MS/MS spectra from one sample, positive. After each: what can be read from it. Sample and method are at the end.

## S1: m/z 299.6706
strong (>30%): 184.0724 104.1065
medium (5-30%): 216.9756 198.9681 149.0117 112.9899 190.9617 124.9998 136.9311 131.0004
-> Not annotated. RT = 7.1 min

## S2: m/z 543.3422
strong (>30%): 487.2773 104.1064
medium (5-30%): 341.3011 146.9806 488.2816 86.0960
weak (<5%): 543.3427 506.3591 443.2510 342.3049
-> Tentatively the lipid LPS 18:0 (C24H48NO9P, [M+NH4]+). Another ion of the same compound would help confirm this. Confidence 0.65. RT = 7.1 min.
Annotated peaks: 543.3427 C24H52N2O9P+ precursor | 487.2773 C20H44N2O9P+ | 341.3011 C21H41O3+ | 104.1064 C5H14NO+ | 86.0960 C5H12N+

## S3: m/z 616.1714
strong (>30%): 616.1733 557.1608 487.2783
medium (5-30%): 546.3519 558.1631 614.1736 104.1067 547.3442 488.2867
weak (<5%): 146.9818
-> Small ions: 104.1067 C5H14NO+. RT = 7.1 min

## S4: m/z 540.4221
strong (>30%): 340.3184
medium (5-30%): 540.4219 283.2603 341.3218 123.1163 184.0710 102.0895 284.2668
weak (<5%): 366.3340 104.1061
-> Ion C31H58NO6+, likely [M+H]+ of C31H57NO6; structure open. Likely class: Fatty Acyls. Confidence 0.81. RT = 7.3 min.
Structure candidates for C31H57NO6 [M+H]+, most likely first: 23% CCCCCCCCCCCCCCCC(=O)OCCN1C(C)(C)CC(OC(=O)CCC(=O)O)CC1(C)C (in silico) | 77% something else
Annotated peaks: 540.4219 C31H58NO6+ precursor | 366.3340 C23H44NO2+ | 340.3184 C21H42NO2+ | 283.2603 C18H35O2+ | 123.1163 C9H15+

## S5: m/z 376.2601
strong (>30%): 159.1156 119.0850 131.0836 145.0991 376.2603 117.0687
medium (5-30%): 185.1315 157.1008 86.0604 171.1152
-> Ion C26H34NO+, likely [M+H]+ of C26H33NO; structure open. Confidence 0.87. RT = 7.4 min.
Annotated peaks: 376.2603 C26H34NO+ precursor | 185.1315 C14H17+ | 171.1152 C13H15+ | 159.1156 C12H15+ | 157.1008 C12H13+ | 119.0850 C9H11+ | 117.0687 C9H9+ | 86.0604 C4H8NO+

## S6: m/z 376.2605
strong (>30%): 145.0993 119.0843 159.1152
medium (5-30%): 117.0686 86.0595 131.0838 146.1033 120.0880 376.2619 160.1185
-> Ion C26H34NO+, likely [M+H]+ of C26H33NO; structure open. Confidence 0.88. RT = 7.5 min.
Annotated peaks: 376.2619 C26H34NO+ precursor | 159.1152 C12H15+ | 145.0993 C11H13+ | 131.0838 C10H11+ | 119.0843 C9H11+ | 117.0686 C9H9+ | 86.0595 C4H8NO+

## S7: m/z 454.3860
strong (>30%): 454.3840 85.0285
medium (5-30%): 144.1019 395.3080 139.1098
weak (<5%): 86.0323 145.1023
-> Tentatively the lipid CAR 20:1 (C27H52NO4, [M]+). Confidence 0.60. RT = 7.6 min.
Annotated peaks: 454.3840 C27H52NO4+ precursor | 144.1019 C7H14NO2+ | 85.0285 C4H5O2+

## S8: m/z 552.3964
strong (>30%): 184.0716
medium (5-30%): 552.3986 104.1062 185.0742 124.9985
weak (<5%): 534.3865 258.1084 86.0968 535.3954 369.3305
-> Ion C28H59NO7P+, likely [M+H]+ of C28H58NO7P; structure open. Likely class: Glycerophospholipids. Confidence 0.97. RT = 7.7 min.
Annotated peaks: 552.3986 C28H59NO7P+ precursor | 534.3865 C28H57NO6P+ | 184.0716 C5H15NO4P+ | 124.9985 C2H6O4P+ | 104.1062 C5H14NO+

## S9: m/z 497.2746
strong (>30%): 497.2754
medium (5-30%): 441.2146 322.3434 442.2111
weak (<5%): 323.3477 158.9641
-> Ion formula probably C24H41N4O5S+. This scan alone may not settle the call. RT = 7.8 min

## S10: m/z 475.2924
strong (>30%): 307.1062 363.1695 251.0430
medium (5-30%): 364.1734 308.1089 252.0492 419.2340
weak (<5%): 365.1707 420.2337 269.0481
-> [M+H]+ of C28H43O4P; best candidate, uncertain: bis(2,4-ditert-butylphenyl) hydrogen phosphate, CC(C)(C)c1ccc(OP(=O)(O)Oc2ccc(C(C)(C)C)cc2C(C)(C)C)c(C(C)(C)C)c1. This scan alone may not settle the call. Confidence 0.57. RT = 7.8 min.
Structure candidates for C28H43O4P [M+H]+, most likely first: 57% bis(2,4-ditert-butylphenyl) hydrogen phosphate, CC(C)(C)c1ccc(OP(=O)(O)Oc2ccc(C(C)(C)C)cc2C(C)(C)C)c(C(C)(C)C)c1 | 43% something else
Annotated peaks: 419.2340 C24H36O4P+ | 363.1695 C20H28O4P+ | 307.1062 C16H20O4P+

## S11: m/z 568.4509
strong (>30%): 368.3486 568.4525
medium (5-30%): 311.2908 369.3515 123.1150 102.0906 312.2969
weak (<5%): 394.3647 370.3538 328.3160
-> Ion C33H62NO6+, likely [M+H]+ of C33H61NO6; structure open. Confidence 0.85. RT = 7.9 min.
Structure candidates for C33H61NO6 [M+H]+, most likely first: 21% CCCCCCCCCCCCCCCCCC(=O)OCCN1C(C)(C)CC(OC(=O)CCC(=O)O)CC1(C)C (in silico) | 79% something else
Annotated peaks: 568.4525 C33H62NO6+ precursor | 394.3647 C25H48NO2+ | 368.3486 C23H46NO2+ | 311.2908 C20H39O2+ | 102.0906 C5H12NO+

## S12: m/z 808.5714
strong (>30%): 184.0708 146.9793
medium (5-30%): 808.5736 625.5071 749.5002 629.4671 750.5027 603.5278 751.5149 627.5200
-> Ion formula probably C46H81NO8P+. What was isolated is the M+2 isotope of that ion. RT = 8.4 min

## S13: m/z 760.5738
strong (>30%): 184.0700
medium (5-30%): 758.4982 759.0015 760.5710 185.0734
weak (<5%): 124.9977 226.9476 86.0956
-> Ion formula probably C42H81NO8P+. What was isolated is the M+2 isotope of that ion. RT = 8.5 min

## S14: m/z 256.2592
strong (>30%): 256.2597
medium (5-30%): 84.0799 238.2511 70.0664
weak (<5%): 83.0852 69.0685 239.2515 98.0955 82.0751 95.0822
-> Not annotated. RT = 8.6 min

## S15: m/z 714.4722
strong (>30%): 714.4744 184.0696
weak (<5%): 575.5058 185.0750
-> Ion formula probably C38H69NO9P+. This scan alone may not settle the call. RT = 8.6 min

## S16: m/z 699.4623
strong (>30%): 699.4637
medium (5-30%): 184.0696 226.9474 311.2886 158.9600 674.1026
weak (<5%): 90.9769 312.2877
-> Ion formula probably C37H68N2O8P+. This scan alone may not settle the call. RT = 8.9 min

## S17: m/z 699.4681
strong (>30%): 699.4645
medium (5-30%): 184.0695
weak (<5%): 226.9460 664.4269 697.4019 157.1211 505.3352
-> Ion formula probably C37H68N2O8P+. This scan alone may not settle the call. RT = 8.9 min

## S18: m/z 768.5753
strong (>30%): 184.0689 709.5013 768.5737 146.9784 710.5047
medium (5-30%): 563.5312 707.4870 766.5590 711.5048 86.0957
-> Mass differences fit C3H9N to 709.5013. Small ions: 86.0957 C5H12N+. RT = 8.9 min

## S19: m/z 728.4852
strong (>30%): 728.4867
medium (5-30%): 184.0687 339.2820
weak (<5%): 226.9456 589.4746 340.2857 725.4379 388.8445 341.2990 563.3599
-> Ion formula probably C39H71NO9P+. This scan alone may not settle the call. RT = 9.1 min

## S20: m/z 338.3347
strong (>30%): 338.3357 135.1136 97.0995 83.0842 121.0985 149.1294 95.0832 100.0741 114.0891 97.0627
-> Small ions: 97.0995 C7H13+, 83.0842 C6H11+. RT = 9.1 min

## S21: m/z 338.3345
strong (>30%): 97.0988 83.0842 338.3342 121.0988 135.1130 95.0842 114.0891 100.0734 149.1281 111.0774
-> Small ions: 83.0842 C6H11+. RT = 9.2 min

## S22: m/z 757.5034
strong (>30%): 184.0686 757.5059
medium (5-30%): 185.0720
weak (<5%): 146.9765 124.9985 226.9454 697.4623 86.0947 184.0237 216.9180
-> Tentatively the lipid PS O-34:5 (C40H70NO9P, [M+NH4]+). This scan alone may not settle the call. Confidence 0.50. RT = 9.3 min

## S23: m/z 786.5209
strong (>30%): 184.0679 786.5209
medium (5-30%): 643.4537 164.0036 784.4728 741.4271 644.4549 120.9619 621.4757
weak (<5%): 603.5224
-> Ion formula probably C42H77NO10P+. This scan alone may not settle the call. RT = 9.6 min

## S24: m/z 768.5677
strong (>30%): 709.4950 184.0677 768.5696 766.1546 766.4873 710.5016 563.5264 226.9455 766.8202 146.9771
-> Mass differences fit C3H9N to 709.4950. RT = 9.6 min

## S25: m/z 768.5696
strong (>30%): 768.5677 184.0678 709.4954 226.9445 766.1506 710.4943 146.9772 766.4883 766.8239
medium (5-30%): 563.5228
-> Mass differences fit C3H9N to 709.4954. RT = 9.6 min

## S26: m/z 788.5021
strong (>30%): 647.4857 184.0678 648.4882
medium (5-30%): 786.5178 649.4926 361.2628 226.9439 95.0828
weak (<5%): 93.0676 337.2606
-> Ion formula probably C41H75NO11P+. Confidence 0.56. RT = 9.7 min.
Annotated peaks: 647.4857 C39H67O7+

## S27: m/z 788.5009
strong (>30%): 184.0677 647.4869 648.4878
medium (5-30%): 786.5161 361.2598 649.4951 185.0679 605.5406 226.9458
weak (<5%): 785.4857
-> Ion formula probably C41H75NO11P+. Confidence 0.56. RT = 9.7 min.
Annotated peaks: 649.4951 C39H70O5P+ | 647.4869 C39H67O7+

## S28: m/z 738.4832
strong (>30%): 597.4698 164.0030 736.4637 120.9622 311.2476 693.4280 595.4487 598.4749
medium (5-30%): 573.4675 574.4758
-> Mass differences fit C2H7N to 693.4280. RT = 9.9 min

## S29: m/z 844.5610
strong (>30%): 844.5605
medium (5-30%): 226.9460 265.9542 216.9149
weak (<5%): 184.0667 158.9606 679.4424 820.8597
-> Ion formula probably C45H83NO11P+. This scan alone may not settle the call. RT = 10.0 min

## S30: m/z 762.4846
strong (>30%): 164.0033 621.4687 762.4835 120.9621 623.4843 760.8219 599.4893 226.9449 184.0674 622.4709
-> Mass differences fit C2H8NO4P to 621.4687. RT = 10.1 min

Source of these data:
Sample origin: Mus musculus
Acquired on: impact
Preparation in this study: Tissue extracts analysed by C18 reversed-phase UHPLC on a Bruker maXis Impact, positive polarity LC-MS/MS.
Method: C18 RP-UHPLC positive maXis Impact
Material: vagina
MassIVE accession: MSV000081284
